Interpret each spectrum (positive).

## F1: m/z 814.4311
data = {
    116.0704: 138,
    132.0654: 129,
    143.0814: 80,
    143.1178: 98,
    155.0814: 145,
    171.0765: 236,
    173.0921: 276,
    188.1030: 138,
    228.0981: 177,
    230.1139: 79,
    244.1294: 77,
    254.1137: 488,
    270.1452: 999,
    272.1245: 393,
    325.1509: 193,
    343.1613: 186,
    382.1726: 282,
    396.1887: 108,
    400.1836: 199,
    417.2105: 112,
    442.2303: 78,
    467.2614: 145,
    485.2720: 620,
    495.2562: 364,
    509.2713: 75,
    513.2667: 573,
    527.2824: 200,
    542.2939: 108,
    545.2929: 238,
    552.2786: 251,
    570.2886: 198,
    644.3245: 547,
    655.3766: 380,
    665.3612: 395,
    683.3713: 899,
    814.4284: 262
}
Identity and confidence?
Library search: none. Formula: undetermined. Fragments with one fitting formula: 173.0921 C7H13N2O3+, 171.0765 C7H11N2O3+, 155.0814 C7H11N2O2+, 143.1178 C7H15N2O+, 143.0814 C6H11N2O2+, 132.0654 C5H10NO3+, 116.0704 C5H10NO2+. Retention time: 3.5 min.

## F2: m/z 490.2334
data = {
    68.0495: (45, "C4H6N+"),
    70.0651: (73, "C4H8N+"),
    72.0808: (54, "C4H10N+"),
    86.0600: (720, "C4H8NO+"),
    86.0964: (91, "C5H12N+"),
    127.0866: (65, "C6H11N2O+"),
    143.0816: (251, "C6H11N2O2+"),
    143.1180: (104, "C7H15N2O+"),
    150.0584: (53, "C5H12NO2S+"),
    171.0766: (449, "C7H11N2O3+"),
    200.1283: (47, "C10H18NO3+"),
    207.0800: 132,
    286.1766: (61, "C13H24N3O4+"),
    320.1277: (999, "C12H22N3O5S+")
}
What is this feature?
Tentative composition C20H36N5O7S+. Estimated probability 0.57. Retention time: 3.5 min.

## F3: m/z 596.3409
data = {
    86.0963: (123, "C5H12N+"),
    127.0865: (999, "C6H11N2O+"),
    155.0815: (710, "C7H11N2O2+"),
    169.1336: (334, "C9H17N2O+"),
    175.1079: (79, "C7H15N2O3+"),
    183.1494: (125, "C10H19N2O+"),
    197.1286: (202, "C10H17N2O2+"),
    212.1033: (53, "C9H14N3O3+"),
    226.1554: (132, "C11H20N3O2+"),
    240.1709: (49, "C12H22N3O2+"),
    250.1552: (140, "C13H20N3O2+"),
    254.1503: (321, "C12H20N3O3+"),
    268.1662: (90, "C13H22N3O3+"),
    272.1610: 691,
    297.1930: (64, "C14H25N4O3+"),
    322.2129: (44, "C17H28N3O3+"),
    325.1875: (148, "C15H25N4O4+"),
    329.1823: (655, "C14H25N4O5+"),
    379.2352: (51, "C19H31N4O4+"),
    493.3130: (102, "C24H41N6O5+"),
    521.3079: (197, "C25H41N6O6+ (C2H5NO2 lost)"),
    596.3406: (505, "C27H46N7O8+ precursor")
}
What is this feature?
C27H46N7O8+; most likely C27H45N7O8 as [M+H]+. No structure assigned. Estimated probability 0.77. Retention time: 3.5 min.

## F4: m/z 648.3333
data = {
    84.0805: (25, "C5H10N+"),
    86.0599: (13, "C4H8NO+"),
    86.0963: (15, "C5H12N+"),
    127.0863: (13, "C6H11N2O+"),
    129.1022: (23, "C6H13N2O+"),
    164.1070: (46, "C10H14NO+"),
    169.1335: (14, "C9H17N2O+"),
    171.0766: (17, "C7H11N2O3+"),
    175.0500: (19, "C9H7N2O2+"),
    195.0738: (36, "C7H12N2NaO3+"),
    200.1281: (41, "C10H18NO3+"),
    218.1393: 13,
    248.1365: 13,
    272.1250: 17,
    277.1549: (60, "C15H21N2O3+"),
    280.1275: 22,
    292.1273: 122,
    305.1500: 13,
    347.2074: 13,
    351.2007: 97,
    362.1721: 16,
    379.1953: 13,
    391.1966: 69,
    427.3018: 13,
    460.2161: 23,
    478.2277: 30,
    494.2576: 23,
    505.2741: (62, "C22H38N6NaO6+"),
    533.2682: (33, "C23H38N6NaO7+"),
    551.2797: (281, "C23H40N6NaO8+ (C5H7NO lost)"),
    551.3762: 16,
    594.3144: (68, "C28H44N5O9+ (H3N2Na lost)"),
    604.3458: 14,
    613.2979: 22,
    630.3193: 31,
    648.3324: (999, "C28H47N7NaO9+ precursor")
}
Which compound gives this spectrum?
C28H47N7NaO9+; most likely C28H47N7O9 as [M+Na]+. No structure assigned. Likely class: Polypeptides. This scan alone may not settle the call. Estimated probability 0.85. Retention time: 3.5 min.

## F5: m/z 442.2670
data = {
    70.0650: (611, "C4H8N+"),
    72.0806: (45, "C4H10N+"),
    86.0962: (392, "C5H12N+"),
    127.0864: (999, "C6H11N2O+"),
    143.1179: (48, "C7H15N2O+"),
    155.0814: (577, "C7H11N2O2+"),
    169.1336: (147, "C9H17N2O+"),
    170.1368: 101,
    183.1492: (145, "C10H19N2O+"),
    197.1285: (188, "C10H17N2O2+"),
    198.1317: 171,
    240.1711: (87, "C12H22N3O2+"),
    250.1553: (47, "C13H20N3O2+"),
    268.1661: (101, "C13H22N3O3+"),
    311.2163: 90,
    325.1876: (58, "C15H25N4O4+"),
    442.2701: (70, "C20H36N5O6+ precursor")
}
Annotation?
Tentatively CC(C)CC(N)C(=O)N1CCCC1C(=O)NCC(=O)NC(C(=O)NCC(=O)O)C(C)C or a related isomer (C20H35N5O6, [M+H]+). Likely class: Polypeptides. Estimated probability 0.50. Retention time: 3.5 min.

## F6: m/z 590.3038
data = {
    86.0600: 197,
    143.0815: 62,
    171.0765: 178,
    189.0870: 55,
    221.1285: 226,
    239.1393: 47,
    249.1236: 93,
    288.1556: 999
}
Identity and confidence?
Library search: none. Ranked ion formulas (unconfirmed): C25H44N5O11+ (score 0.23, explains 100%). Fragments with one fitting formula: 171.0765 C7H11N2O3+, 143.0815 C6H11N2O2+, 86.0600 C4H8NO+. Retention time: 3.4 min.

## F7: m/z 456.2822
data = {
    70.0651: (999, "C4H8N+"),
    72.0808: (161, "C4H10N+"),
    86.0964: (156, "C5H12N+"),
    127.0866: (981, "C6H11N2O+"),
    143.1179: (255, "C7H15N2O+"),
    155.0815: (527, "C7H11N2O2+"),
    167.0816: (58, "C8H11N2O2+"),
    171.1129: (71, "C8H15N2O2+"),
    183.1492: (235, "C10H19N2O+"),
    211.1442: (53, "C11H19N2O2+"),
    228.1345: (41, "C10H18N3O3+"),
    229.1548: (971, "C11H21N2O3+"),
    240.1708: (72, "C12H22N3O2+"),
    268.1658: (76, "C13H22N3O3+"),
    269.1498: (55, "C13H21N2O4+"),
    286.1762: (917, "C13H24N3O4+"),
    395.2288: (53, "C19H31N4O5+ (C2H7NO lost)")
}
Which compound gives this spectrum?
Tentatively CCC(C)C(NC(=O)CNC(=O)C(CC(C)C)NC(=O)C1CCCN1C(=O)CN)C(=O)O or a related isomer (C21H37N5O6, [M+H]+). Likely class: Polypeptides. Estimated probability 0.51. Retention time: 3.5 min.

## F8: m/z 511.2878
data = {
    70.0651: (768, "C4H8N+"),
    127.0865: (638, "C6H11N2O+"),
    155.0814: (343, "C7H11N2O2+"),
    208.1081: (107, "C10H14N3O2+"),
    212.1031: (52, "C9H14N3O3+"),
    226.1188: (115, "C10H16N3O3+"),
    229.1549: (999, "C11H21N2O3+"),
    255.1454: (66, "C11H19N4O3+"),
    283.1406: (171, "C12H19N4O4+"),
    286.1766: (337, "C13H24N3O4+"),
    380.1934: (44, "C17H26N5O5+"),
    511.2867: (201, "C23H39N6O7+ precursor")
}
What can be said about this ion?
C23H39N6O7+; most likely C23H38N6O7 as [M+H]+. No structure assigned. Estimated probability 0.75. Retention time: 3.4 min.

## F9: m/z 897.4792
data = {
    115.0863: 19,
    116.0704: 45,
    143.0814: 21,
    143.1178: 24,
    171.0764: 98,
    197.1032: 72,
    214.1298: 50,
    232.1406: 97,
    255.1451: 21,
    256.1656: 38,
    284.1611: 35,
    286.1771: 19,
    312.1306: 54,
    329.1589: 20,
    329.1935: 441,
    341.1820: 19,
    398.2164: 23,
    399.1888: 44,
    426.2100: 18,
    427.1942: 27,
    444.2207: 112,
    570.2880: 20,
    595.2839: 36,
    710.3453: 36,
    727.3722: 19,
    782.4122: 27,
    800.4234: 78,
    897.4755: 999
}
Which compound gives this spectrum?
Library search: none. Formula: undetermined. Fragments with one fitting formula: 171.0764 C7H11N2O3+, 143.1178 C7H15N2O+, 116.0704 C5H10NO2+. Retention time: 3.5 min.

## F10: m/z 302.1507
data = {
    70.0651: (520, "C4H8N+"),
    71.0684: 145,
    88.0215: 52,
    99.0553: (61, "C4H7N2O+"),
    114.0549: (328, "C5H8NO2+"),
    115.0583: 124,
    116.0705: (289, "C5H10NO2+"),
    117.0740: 116,
    120.0808: (45, "C8H10N+"),
    125.0708: (70, "C6H9N2O+"),
    130.0651: (141, "C9H8N+"),
    131.0685: 146,
    132.0807: (268, "C9H10N+"),
    133.0841: 295,
    142.0862: (45, "C7H12NO2+"),
    144.0807: (135, "C10H10N+"),
    145.0842: 177,
    159.0589: 65,
    159.0917: (689, "C10H11N2+"),
    160.0949: 999,
    170.0602: (140, "C11H8NO+"),
    171.0634: (258, "C6H9N3O3+•"),
    172.0773: 46,
    173.0792: 49,
    286.1270: 114
}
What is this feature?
Ion formula C16H20N3O3+; adduct and structure open. Likely class: Carboxylic acids and derivatives. Estimated probability 1.00. Retention time: 3.5 min.

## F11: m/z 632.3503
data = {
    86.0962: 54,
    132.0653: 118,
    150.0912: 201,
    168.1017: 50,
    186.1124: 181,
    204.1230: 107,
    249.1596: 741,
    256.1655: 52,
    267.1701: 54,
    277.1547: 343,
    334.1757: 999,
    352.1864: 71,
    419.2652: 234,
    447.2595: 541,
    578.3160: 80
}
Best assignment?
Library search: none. Formula: undetermined. Fragments with one fitting formula: 150.0912 C9H12NO+, 132.0653 C5H10NO3+, 86.0962 C5H12N+. Retention time: 3.6 min.

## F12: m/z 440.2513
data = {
    70.0650: (853, "C4H8N+"),
    86.0963: (223, "C5H12N+"),
    116.0705: (143, "C5H10NO2+"),
    127.0865: (999, "C6H11N2O+"),
    155.0814: (526, "C7H11N2O2+"),
    173.0920: (280, "C7H13N2O3+"),
    183.1492: (135, "C10H19N2O+"),
    212.1030: (86, "C9H14N3O3+"),
    229.1548: (268, "C11H21N2O3+"),
    240.1709: (63, "C12H22N3O2+"),
    250.1550: (85, "C13H20N3O2+"),
    268.1658: (79, "C13H22N3O3+"),
    286.1764: (62, "C13H24N3O4+"),
    297.1922: (84, "C14H25N4O3+"),
    325.1869: (178, "C15H25N4O4+"),
    422.2399: (40, "C20H32N5O5+ (H2O lost)"),
    440.2499: (59, "C20H34N5O6+ precursor")
}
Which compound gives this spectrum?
Tentatively CC(C)CC(NC(=O)C1CCCN1C(=O)CN)C(=O)NCC(=O)N1CCCC1C(=O)O or a related isomer (C20H33N5O6, [M+H]+). Likely class: Polypeptides. Estimated probability 0.52. Retention time: 3.4 min.
Possible structures for C20H33N5O6 [M+H]+ (probability): CC(C)CC(NC(=O)C1CCCN1C(=O)CN)C(=O)NCC(=O)N1CCCC1C(=O)O 0.33; CCC(C)C(NC(=O)C1CCCN1C(=O)CN)C(=O)NCC(=O)N1CCCC1C(=O)O 0.14; something else 0.53

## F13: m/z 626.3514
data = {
    116.0706: (164, "C5H10NO2+"),
    143.1179: (155, "C7H15N2O+"),
    155.0815: (132, "C7H11N2O2+"),
    159.1128: (44, "C7H15N2O2+"),
    171.1129: (57, "C8H15N2O2+"),
    173.0921: (217, "C7H13N2O3+"),
    240.1344: (246, "C11H18N3O3+"),
    258.1448: (77, "C11H20N3O4+"),
    270.1448: (999, "C12H20N3O4+"),
    311.2079: (42, "C15H27N4O3+"),
    339.2022: 123,
    626.3482: (46, "C28H48N7O9+ precursor")
}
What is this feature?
C28H48N7O9+; most likely C28H47N7O9 as [M+H]+. No structure assigned. Likely class: Polypeptides. Estimated probability 0.76. Retention time: 3.5 min.

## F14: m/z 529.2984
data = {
    86.0601: (316, "C4H8NO+"),
    86.0964: (247, "C5H12N+"),
    127.0866: (47, "C6H11N2O+"),
    129.1023: (47, "C6H13N2O+"),
    143.0816: (100, "C6H11N2O2+"),
    143.1180: (67, "C7H15N2O+"),
    171.0766: (240, "C7H11N2O3+"),
    175.1078: (48, "C7H15N2O3+"),
    189.0871: (175, "C7H13N2O4+"),
    228.1346: (74, "C10H18N3O3+"),
    229.1549: (216, "C11H21N2O3+"),
    288.1556: (999, "C12H22N3O5+"),
    313.2235: (45, "C15H29N4O3+")
}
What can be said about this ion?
C23H41N6O8+; most likely C23H40N6O8 as [M+H]+. No structure assigned. Estimated probability 0.72. Retention time: 3.5 min.

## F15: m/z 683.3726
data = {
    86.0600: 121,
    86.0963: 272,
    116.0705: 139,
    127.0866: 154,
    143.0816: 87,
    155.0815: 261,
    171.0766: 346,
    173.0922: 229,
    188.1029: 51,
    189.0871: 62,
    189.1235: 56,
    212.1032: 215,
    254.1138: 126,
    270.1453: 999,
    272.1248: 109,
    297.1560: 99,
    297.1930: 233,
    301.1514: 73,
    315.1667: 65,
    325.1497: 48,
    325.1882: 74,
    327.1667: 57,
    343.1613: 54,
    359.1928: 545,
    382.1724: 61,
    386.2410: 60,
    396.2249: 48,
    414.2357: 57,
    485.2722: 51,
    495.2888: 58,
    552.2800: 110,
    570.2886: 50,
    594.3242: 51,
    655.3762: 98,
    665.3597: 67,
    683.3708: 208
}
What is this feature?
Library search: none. Ranked ion formulas (unconfirmed): C29H55N4O14+ (score 0.57, explains 100%). Top candidate: [M+H]+ of C29H54N4O14. Assuming C29H55N4O14+: peaks explained: 665.3597 C29H53N4O13+, 655.3762 C28H55N4O13+, 594.3242 C26H48N3O12+, 552.2800 C28H42NO10+, 485.2722 C20H41N2O11+, 382.1724 C15H28NO10+, 327.1667 C14H23N4O5+, 325.1882 C15H25N4O4+, 315.1667 C13H23N4O5+, 301.1514 C12H21N4O5+, 297.1930 C14H25N4O3+, 297.1560 C13H21N4O4+, 272.1248 C11H18N3O5+, 270.1453 C12H20N3O4+, 254.1138 C11H16N3O4+, 212.1032 C9H14N3O3+, 189.1235 C8H17N2O3+, 189.0871 C7H13N2O4+, 188.1029 C7H14N3O3+, 173.0922 C7H13N2O3+, 171.0766 C7H11N2O3+, 155.0815 C7H11N2O2+, 143.0816 C6H11N2O2+, 127.0866 C6H11N2O+, 116.0705 C5H10NO2+, 86.0963 C5H12N+, 86.0600 C4H8NO+. Retention time: 3.5 min.

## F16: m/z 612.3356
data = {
    84.0806: (55, "C5H10N+"),
    86.0597: (69, "C4H8NO+"),
    86.0961: (181, "C5H12N+"),
    112.0863: (57, "C5H10N3+"),
    115.0861: (85, "C5H11N2O+"),
    127.0862: (339, "C6H11N2O+"),
    129.1015: (64, "C6H13N2O+"),
    136.0754: (110, "C8H10NO+"),
    155.0813: (240, "C7H11N2O2+"),
    171.0764: (154, "C7H11N2O3+"),
    171.1125: (184, "C8H15N2O2+"),
    181.0972: (179, "C9H13N2O2+"),
    199.1077: (137, "C9H15N2O3+"),
    212.1030: (121, "C9H14N3O3+"),
    226.1192: (55, "C10H16N3O3+"),
    229.1547: (999, "C11H21N2O3+"),
    233.1284: (166, "C13H17N2O2+"),
    238.1187: (279, "C11H16N3O3+"),
    239.1024: (72, "C11H15N2O4+"),
    256.1287: (169, "C11H18N3O4+"),
    261.1233: (75, "C14H17N2O3+"),
    270.1448: (54, "C12H20N3O4+"),
    286.1767: 398,
    288.1558: (88, "C12H22N3O5+"),
    297.1929: (74, "C14H25N4O3+"),
    309.1563: (159, "C14H21N4O4+"),
    327.1665: (115, "C14H23N4O5+"),
    336.1556: (313, "C16H22N3O5+"),
    353.1812: 71,
    359.1924: (88, "C15H27N4O6+"),
    366.1775: 283,
    384.1885: (297, "C16H26N5O6+"),
    392.1565: (65, "C17H22N5O6+"),
    466.2664: (66, "C22H36N5O6+"),
    484.2770: (309, "C22H38N5O7+"),
    612.3422: (333, "C27H46N7O9+ precursor")
}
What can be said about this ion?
Tentative composition C27H46N7O9+. Estimated probability 0.77. Retention time: 3.5 min.

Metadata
Species: Burkholderia
MS platform: Orbitrap ID-X
This injection: method: Orbitrap ID-X LC-MS/MS; medium: 2S4G; extract: butanol
Data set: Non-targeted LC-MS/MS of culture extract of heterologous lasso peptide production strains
